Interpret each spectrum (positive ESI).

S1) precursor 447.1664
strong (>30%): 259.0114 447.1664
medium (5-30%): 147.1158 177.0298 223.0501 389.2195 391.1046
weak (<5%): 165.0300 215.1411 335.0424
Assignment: Mass differences fit C4H8 to 391.1046. Fragments with one fitting formula: 147.1158 C11H15+. RT 975 s.

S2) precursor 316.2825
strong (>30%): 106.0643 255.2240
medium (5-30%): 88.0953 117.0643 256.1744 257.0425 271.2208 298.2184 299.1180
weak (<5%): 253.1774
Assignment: Best ion formula, uncertain: C18H38NO3+. Much of the strong signal is not assigned to this ion. RT 998 s.

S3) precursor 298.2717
strong (>30%): 280.2619 [C18H34NO+ (H2O lost)] 298.2724 [C18H36NO2+ (precursor)]
medium (5-30%): 95.0851 [C7H11+] 109.1007 [C8H13+] 250.2507 [C17H32N+ (CH4O2 lost)] 262.2509 [C18H32N+ (2 H2O lost)]
weak (<5%): 97.1007 [C7H13+] 135.1160 [C10H15+] 245.2235 [C18H29+ (2 H2O + NH3 lost)] 263.2365 [C18H31O+ (H2O + NH3 lost)]
Assignment: A weak lead: SPB 18:2;O2, C18H35NO2, [M+H]+. RT 998 s.

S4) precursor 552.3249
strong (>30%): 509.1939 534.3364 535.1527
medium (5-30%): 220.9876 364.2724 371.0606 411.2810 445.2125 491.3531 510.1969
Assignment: Best ion formula, uncertain: C26H51NO9P+. A better scan would help confirm this. Much of the strong signal is not assigned to this ion. RT 1004 s.

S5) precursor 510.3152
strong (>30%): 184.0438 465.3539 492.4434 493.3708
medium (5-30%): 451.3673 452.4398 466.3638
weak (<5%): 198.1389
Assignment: Best ion formula, uncertain: C24H49NO8P+. Much of the strong signal is not assigned to this ion. RT 1064 s.

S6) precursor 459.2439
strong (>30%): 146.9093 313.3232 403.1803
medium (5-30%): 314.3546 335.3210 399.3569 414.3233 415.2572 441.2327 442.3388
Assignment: Best ion formula, uncertain: C21H41NaO7P+. A better scan would help confirm this. Much of the strong signal is not assigned to this ion. RT 1065 s.

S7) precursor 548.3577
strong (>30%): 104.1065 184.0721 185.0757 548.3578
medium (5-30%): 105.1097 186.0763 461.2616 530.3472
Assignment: A weak lead: LPC 20:3, C28H52NO7P, [M+H]+. What was isolated is the M+2 isotope of that ion. RT 1083 s.

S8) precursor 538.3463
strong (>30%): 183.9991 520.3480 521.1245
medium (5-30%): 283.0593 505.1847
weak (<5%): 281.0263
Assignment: Best ion formula, uncertain: C26H53NO8P+. Much of the strong signal is not assigned to this ion. RT 1170 s.

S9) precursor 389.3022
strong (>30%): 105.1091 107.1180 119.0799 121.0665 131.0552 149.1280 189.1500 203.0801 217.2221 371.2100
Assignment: Composition C25H41O3+; not identified further. A better scan would help confirm this. Much of the strong signal is not assigned to this ion. RT 1172 s.

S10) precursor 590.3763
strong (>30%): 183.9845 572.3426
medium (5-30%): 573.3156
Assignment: Best ion formula, uncertain: C30H57NO8P+. This ion alone may not settle the call. Much of the strong signal is not assigned to this ion. RT 1183 s.

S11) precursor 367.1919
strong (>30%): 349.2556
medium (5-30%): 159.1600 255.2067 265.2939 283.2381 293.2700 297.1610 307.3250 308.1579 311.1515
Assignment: Fragments with one fitting formula: 159.1600 C7H19N4+. RT 1188 s.

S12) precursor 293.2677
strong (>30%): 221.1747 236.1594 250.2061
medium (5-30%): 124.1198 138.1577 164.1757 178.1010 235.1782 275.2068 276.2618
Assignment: Composition C17H33N4+; not identified further. A better scan would help confirm this. Much of the strong signal is not assigned to this ion. RT 1205 s.

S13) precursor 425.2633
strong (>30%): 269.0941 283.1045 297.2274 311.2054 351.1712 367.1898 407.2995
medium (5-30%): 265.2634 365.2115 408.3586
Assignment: Best ion formula, uncertain: C25H38NaO4+. This ion alone may not settle the call. RT 1208 s.

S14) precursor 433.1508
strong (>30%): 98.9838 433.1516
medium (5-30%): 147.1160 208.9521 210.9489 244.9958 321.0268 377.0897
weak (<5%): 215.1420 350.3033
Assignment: Mass differences fit C4H8 to 377.0897. Fragments with one fitting formula: 147.1160 C11H15+. RT 1224 s.

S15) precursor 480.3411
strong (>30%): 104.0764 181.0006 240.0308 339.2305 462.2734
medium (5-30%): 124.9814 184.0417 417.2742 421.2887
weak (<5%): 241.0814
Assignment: Best ion formula, uncertain: C24H51NO6P+. A better scan would help confirm this. RT 1255 s.

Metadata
Source: Mus musculus
Material: lung
Method: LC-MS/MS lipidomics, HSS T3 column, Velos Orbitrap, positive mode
Strain: C57BL/6J
Project: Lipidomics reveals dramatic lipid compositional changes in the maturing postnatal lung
